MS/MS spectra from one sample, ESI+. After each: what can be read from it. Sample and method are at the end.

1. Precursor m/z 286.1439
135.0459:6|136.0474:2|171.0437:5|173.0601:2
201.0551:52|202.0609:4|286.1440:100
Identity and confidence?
Ion formula C17H20NO3+; adduct and structure open. Likely class: Benzodioxoles. A better scan would help confirm this. Confidence 0.92. Observed at 3.9 min.
Peak assignments: 171.0437 = C11H7O2+; 173.0601 = C11H9O2+; 201.0551 = C12H9O3+ loss of C5H11N; 286.1440 = precursor

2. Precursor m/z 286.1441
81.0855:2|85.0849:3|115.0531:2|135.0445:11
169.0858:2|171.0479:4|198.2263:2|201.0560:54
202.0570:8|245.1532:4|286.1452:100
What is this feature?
Ion formula C17H20NO3+; adduct and structure open. A better scan would help confirm this. Observed at 3.9 min.

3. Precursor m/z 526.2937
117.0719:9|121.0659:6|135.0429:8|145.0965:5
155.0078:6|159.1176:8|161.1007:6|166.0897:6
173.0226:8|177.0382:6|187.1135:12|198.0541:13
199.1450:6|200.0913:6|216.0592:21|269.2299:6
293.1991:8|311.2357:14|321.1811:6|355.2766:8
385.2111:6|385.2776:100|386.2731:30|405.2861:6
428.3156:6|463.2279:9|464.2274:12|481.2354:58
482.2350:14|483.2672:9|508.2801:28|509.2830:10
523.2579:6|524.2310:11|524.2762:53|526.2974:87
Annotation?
Mass differences fit H2O to 508.2801, C2H7N to 481.2354. Small ions: 159.1176 C12H15+, 145.0965 C6H13N2O2+. Observed at 4.2 min.

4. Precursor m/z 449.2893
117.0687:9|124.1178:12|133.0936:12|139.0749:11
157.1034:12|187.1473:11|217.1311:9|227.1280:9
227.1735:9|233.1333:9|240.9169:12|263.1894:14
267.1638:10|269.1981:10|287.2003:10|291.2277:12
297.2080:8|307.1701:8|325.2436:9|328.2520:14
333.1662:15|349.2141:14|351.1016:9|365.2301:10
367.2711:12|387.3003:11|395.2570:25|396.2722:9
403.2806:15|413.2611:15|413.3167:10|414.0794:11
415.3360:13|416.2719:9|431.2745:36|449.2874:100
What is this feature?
Mass differences fit 3 H2O to 395.2570. Observed at 4.3 min.

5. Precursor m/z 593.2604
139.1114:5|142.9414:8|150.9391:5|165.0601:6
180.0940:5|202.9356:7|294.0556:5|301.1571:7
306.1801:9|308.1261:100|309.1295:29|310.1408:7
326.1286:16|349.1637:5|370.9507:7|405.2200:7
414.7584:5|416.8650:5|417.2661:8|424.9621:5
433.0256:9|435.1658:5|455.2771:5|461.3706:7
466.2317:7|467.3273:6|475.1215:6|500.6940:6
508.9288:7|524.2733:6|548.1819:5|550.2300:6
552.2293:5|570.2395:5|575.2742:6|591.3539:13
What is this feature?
Ion formula C34H38N2NaO6+; adduct and structure open. A better scan would help confirm this. Confidence 0.93. Observed at 3.9 min.
Peak assignments: 139.1114 = C9H15O+; 308.1261 = C17H19NNaO3+; 310.1408 = C17H21NNaO3+

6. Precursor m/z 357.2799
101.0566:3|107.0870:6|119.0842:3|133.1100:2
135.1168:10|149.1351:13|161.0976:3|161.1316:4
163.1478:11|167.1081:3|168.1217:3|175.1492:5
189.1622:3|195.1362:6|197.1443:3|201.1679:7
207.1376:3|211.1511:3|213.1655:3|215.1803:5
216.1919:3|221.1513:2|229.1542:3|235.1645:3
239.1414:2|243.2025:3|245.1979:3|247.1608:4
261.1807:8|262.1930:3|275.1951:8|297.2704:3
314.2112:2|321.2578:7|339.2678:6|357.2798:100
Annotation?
Ion formula C24H37O2+; adduct and structure open. Observed at 4.1 min.

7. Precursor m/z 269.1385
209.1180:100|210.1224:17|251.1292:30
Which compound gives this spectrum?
Tentatively CCCCCc1oc(CCC(=O)O)c(C(=O)O)c1C (C14H20O5, [M+H]+). Confidence 0.64. Observed at 3.8 min.
Peak assignments: 209.1180 = C12H17O3+ loss of C2H4O2; 251.1292 = C14H19O4+ loss of H2O
Possible structures for C14H20O5 [M+H]+ (probability): CCCCCc1oc(CCC(=O)O)c(C(=O)O)c1C (64%); not listed (36%)

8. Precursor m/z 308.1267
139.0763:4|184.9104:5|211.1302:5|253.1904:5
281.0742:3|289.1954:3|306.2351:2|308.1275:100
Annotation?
Ion formula C17H19NNaO3+; adduct and structure open. This ion alone may not settle the call. Observed at 3.9 min.

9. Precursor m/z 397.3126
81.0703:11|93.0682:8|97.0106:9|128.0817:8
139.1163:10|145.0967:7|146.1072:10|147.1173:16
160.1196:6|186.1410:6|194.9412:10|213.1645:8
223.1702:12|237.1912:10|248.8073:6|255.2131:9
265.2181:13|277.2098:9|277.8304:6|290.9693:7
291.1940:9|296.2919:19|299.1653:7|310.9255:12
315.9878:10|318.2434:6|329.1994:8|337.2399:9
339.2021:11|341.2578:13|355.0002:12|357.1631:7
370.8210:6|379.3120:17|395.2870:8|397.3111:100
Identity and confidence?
Ion formula probably C27H41O2+. A better scan would help confirm this. Observed at 4.3 min.

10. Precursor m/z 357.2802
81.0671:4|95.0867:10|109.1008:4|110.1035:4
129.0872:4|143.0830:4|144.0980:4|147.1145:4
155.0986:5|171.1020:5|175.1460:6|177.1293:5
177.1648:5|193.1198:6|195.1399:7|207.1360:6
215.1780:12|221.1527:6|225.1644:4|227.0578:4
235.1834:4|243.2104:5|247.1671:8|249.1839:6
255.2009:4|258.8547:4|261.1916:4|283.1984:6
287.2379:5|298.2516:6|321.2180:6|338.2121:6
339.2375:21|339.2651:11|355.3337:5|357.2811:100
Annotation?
Ion formula probably C24H37O2+. Observed at 4.1 min.

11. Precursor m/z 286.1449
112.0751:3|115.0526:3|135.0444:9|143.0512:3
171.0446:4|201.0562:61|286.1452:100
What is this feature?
Ion formula C17H20NO3+; adduct and structure open. A better scan would help confirm this. Observed at 3.9 min.

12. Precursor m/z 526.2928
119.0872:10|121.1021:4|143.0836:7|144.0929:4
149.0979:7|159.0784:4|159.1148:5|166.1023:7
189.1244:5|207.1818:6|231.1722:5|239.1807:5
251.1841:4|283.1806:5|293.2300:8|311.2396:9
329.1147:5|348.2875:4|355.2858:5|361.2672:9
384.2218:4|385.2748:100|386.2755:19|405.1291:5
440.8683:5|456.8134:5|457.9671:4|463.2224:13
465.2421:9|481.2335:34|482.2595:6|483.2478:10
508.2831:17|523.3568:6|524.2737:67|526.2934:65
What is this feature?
Tentatively the lipid LPE 22:6 (C27H44NO7P, [M+H]+). A better scan would help confirm this. Confidence 0.69. Observed at 4.2 min.
Peak assignments: 121.1021 = C9H13+; 239.1807 = C18H23+; 329.1147 = C15H22O6P+; 355.2858 = C21H39O4+; 385.2748 = C25H37O3+; 463.2224 = C25H36O6P+ loss of C2H9NO; 465.2421 = C25H38O6P+ loss of C2H7NO; 481.2335 = C25H38O7P+ loss of C2H7N; 508.2831 = C27H43NO6P+ loss of H2O; 526.2934 = precursor

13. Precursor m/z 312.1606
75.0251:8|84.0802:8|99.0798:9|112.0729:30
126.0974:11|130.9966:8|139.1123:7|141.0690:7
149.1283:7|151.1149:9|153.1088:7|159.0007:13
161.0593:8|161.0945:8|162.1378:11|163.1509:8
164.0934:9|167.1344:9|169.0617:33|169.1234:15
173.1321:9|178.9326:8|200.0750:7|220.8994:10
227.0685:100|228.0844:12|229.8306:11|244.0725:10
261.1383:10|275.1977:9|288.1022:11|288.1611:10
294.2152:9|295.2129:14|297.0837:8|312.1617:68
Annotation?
Small ions: 173.1321 C13H17+, 139.1123 C9H15O+, 84.0802 C5H10N+. Observed at 4.2 min.

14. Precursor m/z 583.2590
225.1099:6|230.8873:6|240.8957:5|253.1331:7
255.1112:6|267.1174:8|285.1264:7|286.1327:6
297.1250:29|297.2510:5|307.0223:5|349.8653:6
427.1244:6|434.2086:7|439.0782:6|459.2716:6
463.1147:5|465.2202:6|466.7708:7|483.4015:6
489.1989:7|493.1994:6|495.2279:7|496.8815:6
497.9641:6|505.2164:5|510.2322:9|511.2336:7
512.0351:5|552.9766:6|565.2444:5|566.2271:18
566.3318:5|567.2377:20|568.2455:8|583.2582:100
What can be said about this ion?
Ion formula probably C33H35N4O6+. A better scan would help confirm this. Observed at 3.9 min.

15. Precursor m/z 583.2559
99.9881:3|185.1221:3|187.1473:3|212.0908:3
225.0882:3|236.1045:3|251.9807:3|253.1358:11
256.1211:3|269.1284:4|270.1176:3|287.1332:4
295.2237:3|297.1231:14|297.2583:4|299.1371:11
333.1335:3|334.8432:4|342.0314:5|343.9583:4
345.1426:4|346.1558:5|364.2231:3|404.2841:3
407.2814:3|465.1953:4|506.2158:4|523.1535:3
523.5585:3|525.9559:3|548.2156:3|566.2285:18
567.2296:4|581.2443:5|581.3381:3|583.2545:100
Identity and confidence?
Ion formula probably C33H35N4O6+. A better scan would help confirm this. Confidence 0.79. Observed at 4.0 min.
Peak assignments: 187.1473 = C14H19+; 212.0908 = C10H14NO4+; 225.0882 = C10H13N2O4+; 256.1211 = C15H16N2O2+•; 269.1284 = C16H17N2O2+; 297.1231 = C17H17N2O3+; 299.1371 = C14H21NO6+•; 345.1426 = C18H21N2O5+; 346.1558 = C21H20N3O2+; 465.1953 = C30H27NO4+•; 506.2158 = C27H30N4O6+•; 548.2156 = C33H30N3O5+ loss of H2O + NH3; 566.2285 = C33H32N3O6+ loss of NH3; 583.2545 = precursor

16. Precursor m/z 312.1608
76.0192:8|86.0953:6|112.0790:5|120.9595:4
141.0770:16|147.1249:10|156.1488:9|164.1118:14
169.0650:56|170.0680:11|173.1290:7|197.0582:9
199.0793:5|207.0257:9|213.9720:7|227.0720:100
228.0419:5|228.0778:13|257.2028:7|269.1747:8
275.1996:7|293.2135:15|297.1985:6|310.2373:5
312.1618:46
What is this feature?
Ion formula C19H22NO3+; adduct and structure open. Observed at 4.2 min.

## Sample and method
Organism or sample type: Homo sapiens
MS platform: maXis
Study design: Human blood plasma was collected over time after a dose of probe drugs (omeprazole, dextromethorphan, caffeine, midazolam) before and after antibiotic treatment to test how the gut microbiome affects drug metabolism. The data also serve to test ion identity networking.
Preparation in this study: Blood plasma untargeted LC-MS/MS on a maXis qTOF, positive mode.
Material: blood plasma
Clinical group: after antibiotics
Treatment: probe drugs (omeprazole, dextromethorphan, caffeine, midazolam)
Time: 360 min after dosing
Method: LC-MS/MS positive mode maXis
Dataset: INN - Drug Metabolism Blood
Keywords: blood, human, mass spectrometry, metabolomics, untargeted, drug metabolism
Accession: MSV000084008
